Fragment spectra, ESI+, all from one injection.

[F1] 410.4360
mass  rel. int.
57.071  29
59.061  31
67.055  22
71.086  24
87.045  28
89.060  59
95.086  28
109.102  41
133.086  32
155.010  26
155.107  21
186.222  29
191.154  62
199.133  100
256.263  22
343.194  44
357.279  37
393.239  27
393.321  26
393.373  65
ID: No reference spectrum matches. No confident formula. Fragments with one fitting formula: 109.102 C8H13+, 95.086 C7H11+, 89.060 C4H9O2+, 87.045 C4H7O2+, 71.086 C5H11+, 67.055 C5H7+, 59.061 C2H7N2+. Often a marker: 89.060 (polyethylene glycol unit); isomers are possible. CE 25.

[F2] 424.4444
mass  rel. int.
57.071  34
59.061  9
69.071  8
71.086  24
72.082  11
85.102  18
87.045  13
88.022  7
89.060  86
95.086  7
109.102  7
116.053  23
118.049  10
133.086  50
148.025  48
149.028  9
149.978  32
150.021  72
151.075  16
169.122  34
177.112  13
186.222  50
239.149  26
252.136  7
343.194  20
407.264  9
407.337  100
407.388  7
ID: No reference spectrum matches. No confident formula. Fragments with one fitting formula: 109.102 C8H13+, 95.086 C7H11+, 89.060 C4H9O2+, 87.045 C4H7O2+, 85.102 C6H13+, 72.082 C4H10N+, 71.086 C5H11+, 69.071 C5H9+, 59.061 C2H7N2+. Often a marker: 89.060 (polyethylene glycol unit); isomers are possible. CE 25.

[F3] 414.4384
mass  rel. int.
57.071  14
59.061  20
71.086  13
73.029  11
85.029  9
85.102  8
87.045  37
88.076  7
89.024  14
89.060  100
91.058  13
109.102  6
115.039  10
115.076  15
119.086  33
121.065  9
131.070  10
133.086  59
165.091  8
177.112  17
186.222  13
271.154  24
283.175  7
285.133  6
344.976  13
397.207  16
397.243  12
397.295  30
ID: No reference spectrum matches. No confident formula. Fragments with one fitting formula: 109.102 C8H13+, 89.060 C4H9O2+, 89.024 C3H5O3+, 88.076 C4H10NO+, 87.045 C4H7O2+, 85.102 C6H13+, 85.029 C4H5O2+, 73.029 C3H5O2+, 71.086 C5H11+, 59.061 C2H7N2+. Often a marker: 89.060 (polyethylene glycol unit); isomers are possible. CE 25.

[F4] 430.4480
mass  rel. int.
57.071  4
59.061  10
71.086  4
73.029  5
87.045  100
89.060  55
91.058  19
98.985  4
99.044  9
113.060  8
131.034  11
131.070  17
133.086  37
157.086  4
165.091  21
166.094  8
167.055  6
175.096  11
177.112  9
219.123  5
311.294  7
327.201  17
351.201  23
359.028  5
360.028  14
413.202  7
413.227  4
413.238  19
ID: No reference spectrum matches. No confident formula. Fragments with one fitting formula: 99.044 C5H7O2+, 89.060 C4H9O2+, 87.045 C4H7O2+, 73.029 C3H5O2+, 59.061 C2H7N2+. Often a marker: 89.060 (polyethylene glycol unit); isomers are possible. CE 25.

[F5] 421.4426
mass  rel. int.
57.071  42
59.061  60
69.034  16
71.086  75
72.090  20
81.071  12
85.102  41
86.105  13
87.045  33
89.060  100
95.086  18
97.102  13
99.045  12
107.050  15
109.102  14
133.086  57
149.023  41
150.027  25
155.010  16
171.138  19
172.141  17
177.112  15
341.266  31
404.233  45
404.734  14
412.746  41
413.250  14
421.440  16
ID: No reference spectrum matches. No confident formula. Fragments with one fitting formula: 109.102 C8H13+, 107.050 C7H7O+, 99.045 C5H7O2+, 97.102 C7H13+, 95.086 C7H11+, 89.060 C4H9O2+, 87.045 C4H7O2+, 85.102 C6H13+, 81.071 C6H9+, 71.086 C5H11+, 69.034 C4H5O+. Often a marker: 89.060 (polyethylene glycol unit); isomers are possible. CE 25.

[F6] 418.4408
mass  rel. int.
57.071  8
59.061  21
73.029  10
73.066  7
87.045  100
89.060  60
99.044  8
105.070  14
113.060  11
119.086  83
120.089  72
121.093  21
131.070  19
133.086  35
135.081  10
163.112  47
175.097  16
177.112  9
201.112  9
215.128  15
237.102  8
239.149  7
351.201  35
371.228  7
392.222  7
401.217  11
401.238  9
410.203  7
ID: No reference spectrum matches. No confident formula. Fragments with one fitting formula: 113.060 C6H9O2+, 105.070 C8H9+, 99.044 C5H7O2+, 89.060 C4H9O2+, 87.045 C4H7O2+, 73.066 C4H9O+, 73.029 C3H5O2+. Often a marker: 89.060 (polyethylene glycol unit); isomers are possible. CE 25.

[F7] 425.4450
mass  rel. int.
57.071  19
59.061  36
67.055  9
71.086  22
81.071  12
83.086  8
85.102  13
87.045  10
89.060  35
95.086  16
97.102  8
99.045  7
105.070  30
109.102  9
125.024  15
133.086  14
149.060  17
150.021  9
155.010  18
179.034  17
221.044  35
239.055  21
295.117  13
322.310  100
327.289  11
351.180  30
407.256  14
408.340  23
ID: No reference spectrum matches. No confident formula. Fragments with one fitting formula: 109.102 C8H13+, 105.070 C8H9+, 99.045 C5H7O2+, 97.102 C7H13+, 95.086 C7H11+, 89.060 C4H9O2+, 87.045 C4H7O2+, 85.102 C6H13+, 83.086 C6H11+, 81.071 C6H9+, 71.086 C5H11+, 67.055 C5H7+, 59.061 C2H7N2+. Often a marker: 89.060 (polyethylene glycol unit); isomers are possible. CE 25.

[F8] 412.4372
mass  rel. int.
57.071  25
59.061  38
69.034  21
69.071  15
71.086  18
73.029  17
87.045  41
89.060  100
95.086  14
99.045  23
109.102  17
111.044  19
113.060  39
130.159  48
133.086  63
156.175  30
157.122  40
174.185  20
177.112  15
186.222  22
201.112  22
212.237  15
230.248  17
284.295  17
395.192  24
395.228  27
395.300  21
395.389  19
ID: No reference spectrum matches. No confident formula. Fragments with one fitting formula: 111.044 C6H7O2+, 109.102 C8H13+, 99.045 C5H7O2+, 95.086 C7H11+, 89.060 C4H9O2+, 87.045 C4H7O2+, 73.029 C3H5O2+, 71.086 C5H11+, 69.071 C5H9+, 69.034 C4H5O+, 59.061 C2H7N2+. Often a marker: 89.060 (polyethylene glycol unit); isomers are possible. CE 25.

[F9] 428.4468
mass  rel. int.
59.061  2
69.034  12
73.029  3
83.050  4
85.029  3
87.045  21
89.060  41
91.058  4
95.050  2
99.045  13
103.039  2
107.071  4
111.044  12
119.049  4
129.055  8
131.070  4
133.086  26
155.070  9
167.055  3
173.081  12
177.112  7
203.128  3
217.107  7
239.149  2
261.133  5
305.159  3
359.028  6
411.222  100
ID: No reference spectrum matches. No confident formula. Fragments with one fitting formula: 111.044 C6H7O2+, 99.045 C5H7O2+, 89.060 C4H9O2+, 87.045 C4H7O2+, 69.034 C4H5O+. Often a marker: 89.060 (polyethylene glycol unit); isomers are possible. CE 25.

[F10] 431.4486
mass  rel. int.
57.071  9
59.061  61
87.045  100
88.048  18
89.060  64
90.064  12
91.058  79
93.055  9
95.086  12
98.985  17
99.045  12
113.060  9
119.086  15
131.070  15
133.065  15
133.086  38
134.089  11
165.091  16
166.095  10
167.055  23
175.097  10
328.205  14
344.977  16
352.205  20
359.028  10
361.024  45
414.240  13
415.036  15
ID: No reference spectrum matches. No confident formula. Fragments with one fitting formula: 113.060 C6H9O2+, 99.045 C5H7O2+, 95.086 C7H11+, 89.060 C4H9O2+, 87.045 C4H7O2+, 59.061 C2H7N2+. Often a marker: 89.060 (polyethylene glycol unit); isomers are possible. CE 25.

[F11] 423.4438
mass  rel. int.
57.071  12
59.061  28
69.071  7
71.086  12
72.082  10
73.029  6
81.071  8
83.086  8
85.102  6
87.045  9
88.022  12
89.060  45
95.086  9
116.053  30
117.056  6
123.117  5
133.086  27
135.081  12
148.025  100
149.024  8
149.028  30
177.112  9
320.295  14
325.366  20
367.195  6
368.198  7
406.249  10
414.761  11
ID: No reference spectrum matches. No confident formula. Fragments with one fitting formula: 95.086 C7H11+, 89.060 C4H9O2+, 87.045 C4H7O2+, 85.102 C6H13+, 83.086 C6H11+, 81.071 C6H9+, 73.029 C3H5O2+, 72.082 C4H10N+, 71.086 C5H11+, 69.071 C5H9+, 59.061 C2H7N2+. Often a marker: 89.060 (polyethylene glycol unit); isomers are possible. CE 25.

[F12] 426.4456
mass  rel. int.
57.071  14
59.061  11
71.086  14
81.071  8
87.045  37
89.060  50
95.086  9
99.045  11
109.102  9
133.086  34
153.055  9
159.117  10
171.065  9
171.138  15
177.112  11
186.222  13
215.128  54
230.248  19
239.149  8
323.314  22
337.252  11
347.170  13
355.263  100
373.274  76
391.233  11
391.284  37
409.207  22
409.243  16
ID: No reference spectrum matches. No confident formula. Fragments with one fitting formula: 109.102 C8H13+, 99.045 C5H7O2+, 95.086 C7H11+, 89.060 C4H9O2+, 87.045 C4H7O2+, 81.071 C6H9+, 71.086 C5H11+, 59.061 C2H7N2+. Often a marker: 89.060 (polyethylene glycol unit); isomers are possible. CE 25.

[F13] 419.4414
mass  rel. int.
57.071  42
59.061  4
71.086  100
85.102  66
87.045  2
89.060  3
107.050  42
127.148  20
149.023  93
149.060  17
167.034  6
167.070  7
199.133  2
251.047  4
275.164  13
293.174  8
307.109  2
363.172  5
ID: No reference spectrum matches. No confident formula. Fragments with one fitting formula: 107.050 C7H7O+, 85.102 C6H13+, 71.086 C5H11+. CE 25.

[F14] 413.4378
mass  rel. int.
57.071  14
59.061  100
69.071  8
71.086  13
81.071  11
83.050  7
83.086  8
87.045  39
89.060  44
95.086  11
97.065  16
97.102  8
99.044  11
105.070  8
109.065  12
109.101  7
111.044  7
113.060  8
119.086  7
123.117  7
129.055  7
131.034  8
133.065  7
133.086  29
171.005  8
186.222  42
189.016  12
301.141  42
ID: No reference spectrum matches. No confident formula. Fragments with one fitting formula: 113.060 C6H9O2+, 111.044 C6H7O2+, 109.101 C8H13+, 109.065 C7H9O+, 105.070 C8H9+, 99.044 C5H7O2+, 97.102 C7H13+, 97.065 C6H9O+, 95.086 C7H11+, 89.060 C4H9O2+, 87.045 C4H7O2+, 83.086 C6H11+, 83.050 C5H7O+, 81.071 C6H9+, 71.086 C5H11+, 69.071 C5H9+, 59.061 C2H7N2+. Often a marker: 89.060 (polyethylene glycol unit); isomers are possible. CE 25.

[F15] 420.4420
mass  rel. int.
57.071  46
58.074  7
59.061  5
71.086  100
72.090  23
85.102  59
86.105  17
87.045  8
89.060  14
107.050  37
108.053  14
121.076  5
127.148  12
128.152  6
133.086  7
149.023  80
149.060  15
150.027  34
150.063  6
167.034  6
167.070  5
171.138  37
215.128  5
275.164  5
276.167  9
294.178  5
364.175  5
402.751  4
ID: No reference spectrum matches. No confident formula. Fragments with one fitting formula: 107.050 C7H7O+, 89.060 C4H9O2+, 87.045 C4H7O2+, 85.102 C6H13+, 71.086 C5H11+. CE 25.

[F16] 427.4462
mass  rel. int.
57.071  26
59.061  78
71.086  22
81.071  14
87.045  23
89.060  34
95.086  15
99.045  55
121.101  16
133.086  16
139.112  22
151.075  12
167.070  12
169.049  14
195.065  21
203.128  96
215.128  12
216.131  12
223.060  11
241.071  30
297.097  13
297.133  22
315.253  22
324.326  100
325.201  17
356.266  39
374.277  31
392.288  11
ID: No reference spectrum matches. No confident formula. Fragments with one fitting formula: 99.045 C5H7O2+, 95.086 C7H11+, 89.060 C4H9O2+, 87.045 C4H7O2+, 81.071 C6H9+, 71.086 C5H11+, 59.061 C2H7N2+. Often a marker: 89.060 (polyethylene glycol unit); isomers are possible. CE 25.

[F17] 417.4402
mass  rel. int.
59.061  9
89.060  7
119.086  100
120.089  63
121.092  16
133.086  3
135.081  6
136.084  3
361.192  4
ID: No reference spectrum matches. No confident formula. Fragments with one fitting formula: 89.060 C4H9O2+, 59.061 C2H7N2+. CE 25.

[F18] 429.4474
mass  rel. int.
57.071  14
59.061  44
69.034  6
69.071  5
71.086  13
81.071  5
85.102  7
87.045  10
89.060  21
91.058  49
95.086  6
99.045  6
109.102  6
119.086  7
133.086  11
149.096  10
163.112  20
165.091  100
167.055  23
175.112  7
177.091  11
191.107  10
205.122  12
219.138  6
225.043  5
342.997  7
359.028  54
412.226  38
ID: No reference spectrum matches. No confident formula. Fragments with one fitting formula: 109.102 C8H13+, 99.045 C5H7O2+, 95.086 C7H11+, 89.060 C4H9O2+, 87.045 C4H7O2+, 85.102 C6H13+, 71.086 C5H11+, 69.034 C4H5O+, 59.061 C2H7N2+, 57.071 C4H9+. Often a marker: 89.060 (polyethylene glycol unit); isomers are possible. CE 25.

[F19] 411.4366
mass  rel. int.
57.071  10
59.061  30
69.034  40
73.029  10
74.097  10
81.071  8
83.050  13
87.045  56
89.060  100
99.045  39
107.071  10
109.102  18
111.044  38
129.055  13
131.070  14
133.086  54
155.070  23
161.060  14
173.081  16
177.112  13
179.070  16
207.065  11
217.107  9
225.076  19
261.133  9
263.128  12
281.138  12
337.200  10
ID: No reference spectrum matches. No confident formula. Fragments with one fitting formula: 111.044 C6H7O2+, 109.102 C8H13+, 107.071 C4H11O3+, 99.045 C5H7O2+, 89.060 C4H9O2+, 87.045 C4H7O2+, 83.050 C5H7O+, 81.071 C6H9+, 74.097 C4H12N+, 73.029 C3H5O2+, 69.034 C4H5O+, 59.061 C2H7N2+. Often a marker: 89.060 (polyethylene glycol unit); isomers are possible. CE 25.

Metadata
Species: Mus musculus
Instrument: Thermo Q Exactive Plus Orbitrap
Study design: Mice were orally gavaged weekly for 12 weeks with 50 nm nanoplastic or 500 nm microplastic polystyrene particles, or PBS as control. Liver lipidomics was used to assess changes in hepatic lipid metabolism after particle ingestion.
Preparation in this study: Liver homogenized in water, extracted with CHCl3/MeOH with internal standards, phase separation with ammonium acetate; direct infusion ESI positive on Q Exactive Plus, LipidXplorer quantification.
Sample metadata: material: liver; time: 12 weeks; treatment: vehicle (PBS); condition: PBS
Study: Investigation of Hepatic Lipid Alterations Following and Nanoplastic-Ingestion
